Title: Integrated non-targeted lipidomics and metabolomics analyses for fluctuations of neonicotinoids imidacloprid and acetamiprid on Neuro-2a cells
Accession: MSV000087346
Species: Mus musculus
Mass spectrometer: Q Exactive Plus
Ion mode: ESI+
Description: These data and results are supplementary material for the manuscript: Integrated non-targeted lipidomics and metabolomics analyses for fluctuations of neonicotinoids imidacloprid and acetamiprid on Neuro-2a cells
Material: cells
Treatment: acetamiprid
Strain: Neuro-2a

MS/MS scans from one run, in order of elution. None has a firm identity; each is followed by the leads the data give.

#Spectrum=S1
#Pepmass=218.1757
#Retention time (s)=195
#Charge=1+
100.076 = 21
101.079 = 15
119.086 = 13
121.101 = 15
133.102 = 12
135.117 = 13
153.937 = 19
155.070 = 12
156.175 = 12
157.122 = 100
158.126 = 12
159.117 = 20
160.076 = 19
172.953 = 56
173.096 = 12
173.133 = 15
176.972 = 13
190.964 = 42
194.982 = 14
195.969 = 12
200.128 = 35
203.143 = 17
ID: Fragments: 157.122 C9H17O2+, 156.175 C10H22N+, 135.117 C10H15+, 133.102 C10H13+, 121.101 C9H13+, 119.086 C9H11+. Ion formula probably C11H24NO3+.

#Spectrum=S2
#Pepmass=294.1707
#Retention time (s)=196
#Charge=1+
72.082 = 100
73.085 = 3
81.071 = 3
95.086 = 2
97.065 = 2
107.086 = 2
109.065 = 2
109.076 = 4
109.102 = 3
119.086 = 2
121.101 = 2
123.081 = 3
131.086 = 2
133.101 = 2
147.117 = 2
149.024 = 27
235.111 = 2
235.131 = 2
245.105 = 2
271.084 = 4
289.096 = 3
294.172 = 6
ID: Tentative formulas, best first: C16H24NO4+, score 0.61. If C16H24NO4+: fragments: 149.024 C8H5O3+, 72.082 C4H10N+. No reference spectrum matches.

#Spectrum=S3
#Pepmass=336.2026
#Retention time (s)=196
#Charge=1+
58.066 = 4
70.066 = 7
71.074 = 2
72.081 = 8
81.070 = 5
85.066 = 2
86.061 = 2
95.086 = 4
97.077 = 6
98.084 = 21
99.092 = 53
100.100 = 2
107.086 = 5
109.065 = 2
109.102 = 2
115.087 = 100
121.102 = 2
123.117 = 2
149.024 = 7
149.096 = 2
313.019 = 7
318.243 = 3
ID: By mass alone: 115.087 C5H11N2O+, 99.092 C5H11N2+, 97.077 C5H9N2+, 72.081 C4H10N+, 70.066 C4H8N+. Tentative formulas, best first: C16H26N5O3+, score 0.20. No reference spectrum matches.

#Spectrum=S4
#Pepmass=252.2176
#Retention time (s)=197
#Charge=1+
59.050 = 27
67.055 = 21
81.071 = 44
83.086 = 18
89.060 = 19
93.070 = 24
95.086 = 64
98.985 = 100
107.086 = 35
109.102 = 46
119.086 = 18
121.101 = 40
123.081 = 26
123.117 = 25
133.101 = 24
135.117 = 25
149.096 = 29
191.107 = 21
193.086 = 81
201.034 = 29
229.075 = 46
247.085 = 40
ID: No formula scored well. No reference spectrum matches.

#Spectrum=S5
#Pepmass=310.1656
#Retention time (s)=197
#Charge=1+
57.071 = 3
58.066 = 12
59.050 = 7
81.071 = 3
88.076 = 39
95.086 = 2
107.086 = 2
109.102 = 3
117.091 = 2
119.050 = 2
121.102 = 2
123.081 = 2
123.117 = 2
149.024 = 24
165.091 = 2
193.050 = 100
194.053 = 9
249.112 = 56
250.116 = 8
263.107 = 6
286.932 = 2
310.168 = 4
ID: By mass alone: 88.076 C4H10NO+, 59.050 C3H7O+, 58.066 C3H8N+. Tentative formulas, best first: C16H24NO5+, score 0.73. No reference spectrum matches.

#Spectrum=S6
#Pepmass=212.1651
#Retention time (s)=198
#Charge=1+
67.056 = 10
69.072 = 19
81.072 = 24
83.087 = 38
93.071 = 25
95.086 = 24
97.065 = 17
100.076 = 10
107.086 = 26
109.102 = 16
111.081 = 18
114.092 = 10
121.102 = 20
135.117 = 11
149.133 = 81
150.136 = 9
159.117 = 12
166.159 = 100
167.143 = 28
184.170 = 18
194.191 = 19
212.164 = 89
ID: Losses from the precursor: CO to 184.170, CH3NO to 167.143, CH2O2 to 166.159, C3H9NO2 to 121.102. By mass alone: 166.159 C11H20N+, 149.133 C11H17+, 107.086 C8H11+, 95.086 C7H11+, 93.071 C7H9+. No formula scored well. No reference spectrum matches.

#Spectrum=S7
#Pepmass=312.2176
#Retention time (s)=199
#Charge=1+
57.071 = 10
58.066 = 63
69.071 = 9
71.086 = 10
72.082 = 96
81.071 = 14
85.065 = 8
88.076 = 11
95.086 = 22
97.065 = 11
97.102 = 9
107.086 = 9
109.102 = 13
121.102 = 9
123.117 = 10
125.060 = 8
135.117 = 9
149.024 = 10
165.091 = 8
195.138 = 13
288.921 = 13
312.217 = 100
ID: Fragment formulas: 123.117 C9H15+, 109.102 C8H13+, 97.065 C6H9O+, 95.086 C7H11+, 81.071 C6H9+, 71.086 C5H11+. Ion formula probably C17H30NO4+.

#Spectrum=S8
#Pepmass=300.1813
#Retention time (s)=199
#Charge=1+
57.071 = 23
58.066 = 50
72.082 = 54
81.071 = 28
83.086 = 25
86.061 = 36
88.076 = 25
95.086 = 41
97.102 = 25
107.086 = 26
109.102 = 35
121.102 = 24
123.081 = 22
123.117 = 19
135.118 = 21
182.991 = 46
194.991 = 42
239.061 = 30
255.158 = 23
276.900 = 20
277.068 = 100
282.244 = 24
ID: Losses from the precursor: C8H13NO5 to 97.102. By mass alone: 109.102 C8H13+, 95.086 C7H11+, 86.061 C4H8NO+, 72.082 C4H10N+, 58.066 C3H8N+. No formula scored well. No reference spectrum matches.

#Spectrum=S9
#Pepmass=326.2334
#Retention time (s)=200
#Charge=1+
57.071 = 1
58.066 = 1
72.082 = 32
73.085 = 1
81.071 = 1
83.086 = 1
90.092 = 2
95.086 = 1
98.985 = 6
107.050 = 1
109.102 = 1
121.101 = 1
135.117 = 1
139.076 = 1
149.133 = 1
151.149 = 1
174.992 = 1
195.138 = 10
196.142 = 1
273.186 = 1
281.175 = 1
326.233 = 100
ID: Ion formula probably C18H32NO4+. The call may need more than this one scan.

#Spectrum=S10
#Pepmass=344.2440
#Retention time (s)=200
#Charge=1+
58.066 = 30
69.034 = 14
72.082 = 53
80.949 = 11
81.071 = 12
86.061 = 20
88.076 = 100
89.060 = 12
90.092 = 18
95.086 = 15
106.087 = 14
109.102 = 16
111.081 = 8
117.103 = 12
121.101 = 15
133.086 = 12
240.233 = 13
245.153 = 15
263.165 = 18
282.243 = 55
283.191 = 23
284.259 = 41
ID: Ion formula probably C18H34NO5+. The call may need more than this one scan.

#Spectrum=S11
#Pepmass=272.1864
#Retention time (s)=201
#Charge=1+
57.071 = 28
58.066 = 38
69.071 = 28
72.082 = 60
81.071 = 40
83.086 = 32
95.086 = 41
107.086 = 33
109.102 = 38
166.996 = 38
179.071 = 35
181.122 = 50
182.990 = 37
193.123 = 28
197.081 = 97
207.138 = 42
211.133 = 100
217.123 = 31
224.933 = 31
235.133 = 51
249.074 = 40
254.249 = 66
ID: Fragments: 211.133 C12H19O3+, 181.122 C11H17O2+, 72.082 C4H10N+. Ion formula probably C14H26NO4+.

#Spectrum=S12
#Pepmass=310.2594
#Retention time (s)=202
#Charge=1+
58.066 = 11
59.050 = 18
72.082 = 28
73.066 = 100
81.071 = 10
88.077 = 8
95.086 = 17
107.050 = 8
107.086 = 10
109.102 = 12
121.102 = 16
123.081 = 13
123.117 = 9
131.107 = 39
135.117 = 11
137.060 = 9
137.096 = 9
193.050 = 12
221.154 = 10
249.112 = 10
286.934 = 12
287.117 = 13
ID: By mass alone: 109.102 C8H13+, 95.086 C7H11+, 73.066 C4H9O+, 72.082 C4H10N+, 59.050 C3H7O+. No formula scored well. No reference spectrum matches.

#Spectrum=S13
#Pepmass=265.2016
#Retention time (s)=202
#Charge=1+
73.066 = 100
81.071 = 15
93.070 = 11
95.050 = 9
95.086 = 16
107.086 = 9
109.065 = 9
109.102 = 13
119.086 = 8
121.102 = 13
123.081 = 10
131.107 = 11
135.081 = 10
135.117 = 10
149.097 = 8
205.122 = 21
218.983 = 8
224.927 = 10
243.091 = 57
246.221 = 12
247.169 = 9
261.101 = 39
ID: By mass alone: 73.066 C4H9O+. No formula scored well. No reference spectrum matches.

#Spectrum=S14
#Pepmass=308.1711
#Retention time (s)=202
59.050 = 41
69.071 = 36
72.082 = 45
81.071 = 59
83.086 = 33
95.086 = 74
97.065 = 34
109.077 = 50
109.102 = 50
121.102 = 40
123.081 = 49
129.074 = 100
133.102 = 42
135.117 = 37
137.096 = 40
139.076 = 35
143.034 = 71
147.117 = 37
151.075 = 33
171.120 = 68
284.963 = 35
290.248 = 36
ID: Ion formula probably C13H26NO7+. The call may need more than this one scan.

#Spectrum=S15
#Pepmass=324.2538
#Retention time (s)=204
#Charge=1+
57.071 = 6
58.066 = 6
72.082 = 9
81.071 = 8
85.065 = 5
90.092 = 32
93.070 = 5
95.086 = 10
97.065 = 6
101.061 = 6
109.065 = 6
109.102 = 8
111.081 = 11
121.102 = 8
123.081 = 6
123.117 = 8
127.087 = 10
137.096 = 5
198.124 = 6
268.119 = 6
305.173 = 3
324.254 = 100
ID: Assigned ions: 123.117 C9H15+, 111.081 C7H11O+, 109.102 C8H13+, 95.086 C7H11+, 90.092 C4H12NO+, 72.082 C4H10N+. Ion formula probably C19H34NO3+.

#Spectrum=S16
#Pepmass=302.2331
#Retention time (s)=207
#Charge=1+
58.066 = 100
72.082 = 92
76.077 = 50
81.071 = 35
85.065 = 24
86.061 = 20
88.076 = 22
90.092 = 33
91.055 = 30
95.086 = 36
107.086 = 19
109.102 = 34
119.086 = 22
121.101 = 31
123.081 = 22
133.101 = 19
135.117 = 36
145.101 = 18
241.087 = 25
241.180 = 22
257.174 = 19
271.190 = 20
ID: Fragment formulas: 135.117 C10H15+, 76.077 C3H10NO+, 72.082 C4H10N+, 58.066 C3H8N+. Ion formula probably C16H32NO4+.

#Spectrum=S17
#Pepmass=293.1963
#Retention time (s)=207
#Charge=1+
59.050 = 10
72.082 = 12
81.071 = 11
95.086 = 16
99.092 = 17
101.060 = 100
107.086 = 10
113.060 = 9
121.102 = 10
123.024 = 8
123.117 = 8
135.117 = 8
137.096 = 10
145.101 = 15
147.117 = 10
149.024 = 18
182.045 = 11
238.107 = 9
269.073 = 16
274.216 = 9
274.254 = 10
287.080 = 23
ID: By mass alone: 101.060 C5H9O2+, 99.092 C5H11N2+, 81.071 C6H9+, 72.082 C4H10N+, 59.050 C3H7O+. No formula scored well. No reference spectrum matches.

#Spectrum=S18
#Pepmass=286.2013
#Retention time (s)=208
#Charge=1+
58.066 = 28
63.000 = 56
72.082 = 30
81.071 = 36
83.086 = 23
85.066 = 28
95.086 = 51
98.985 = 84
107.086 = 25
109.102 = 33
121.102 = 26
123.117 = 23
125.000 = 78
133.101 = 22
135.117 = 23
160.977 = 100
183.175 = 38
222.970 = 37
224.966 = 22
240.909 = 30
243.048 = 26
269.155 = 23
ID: Fragments: 183.175 C12H23O+, 95.086 C7H11+, 81.071 C6H9+. Ion formula probably C15H28NO4+.

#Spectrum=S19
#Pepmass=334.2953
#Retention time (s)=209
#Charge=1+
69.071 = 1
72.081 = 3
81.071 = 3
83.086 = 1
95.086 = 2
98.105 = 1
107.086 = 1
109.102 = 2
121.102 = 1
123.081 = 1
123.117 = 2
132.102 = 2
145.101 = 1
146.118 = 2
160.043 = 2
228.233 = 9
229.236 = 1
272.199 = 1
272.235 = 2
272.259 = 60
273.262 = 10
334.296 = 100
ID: Main product ions: 272.259 C16H34NO2+, 228.233 C14H30NO+, 81.071 C6H9+, 72.081 C4H10N+. Likely 2-[2-[decyl-[2-(2-hydroxyethoxy)ethyl]amino]ethoxy]ethanol, CCCCCCCCCCN(CCOCCO)CCOCCO or a close isomer (C18H39NO4, [M+H]+). Likely class: Organonitrogen compounds.
Possible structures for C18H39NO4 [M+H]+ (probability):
2-[2-[decyl-[2-(2-hydroxyethoxy)ethyl]amino]ethoxy]ethanol, CCCCCCCCCCN(CCOCCO)CCOCCO 0.71
other 0.29

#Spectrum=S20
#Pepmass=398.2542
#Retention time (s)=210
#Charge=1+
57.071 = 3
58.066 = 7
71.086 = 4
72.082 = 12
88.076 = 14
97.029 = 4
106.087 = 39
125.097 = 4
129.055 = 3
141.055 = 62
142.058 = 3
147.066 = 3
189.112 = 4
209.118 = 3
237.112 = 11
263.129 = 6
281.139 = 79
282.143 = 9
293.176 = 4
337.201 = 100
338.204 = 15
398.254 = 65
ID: Ion formula probably C21H36NO6+. This scan alone may not settle the call.

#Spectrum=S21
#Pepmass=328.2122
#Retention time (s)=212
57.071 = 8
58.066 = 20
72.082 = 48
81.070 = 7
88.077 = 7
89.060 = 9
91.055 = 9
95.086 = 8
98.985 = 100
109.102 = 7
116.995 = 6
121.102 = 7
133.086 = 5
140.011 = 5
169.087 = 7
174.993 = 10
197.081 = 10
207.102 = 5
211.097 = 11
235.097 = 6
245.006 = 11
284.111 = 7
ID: Ion formula probably C17H30NO5+. The call may need more than this one scan. Much of the strong signal is not assigned to this ion.

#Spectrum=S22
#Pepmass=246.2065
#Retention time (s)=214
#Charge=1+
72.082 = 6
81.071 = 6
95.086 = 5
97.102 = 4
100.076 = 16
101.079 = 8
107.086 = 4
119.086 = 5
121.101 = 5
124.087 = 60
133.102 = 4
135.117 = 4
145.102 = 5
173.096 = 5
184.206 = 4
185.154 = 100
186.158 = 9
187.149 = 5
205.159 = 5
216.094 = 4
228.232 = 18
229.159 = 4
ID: Ion formula probably C13H28NO3+.
Possible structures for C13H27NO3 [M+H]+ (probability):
N,N-bis(2-hydroxyethyl)nonanamide, CCCCCCCCC(=O)N(CCO)CCO 0.18
other 0.82
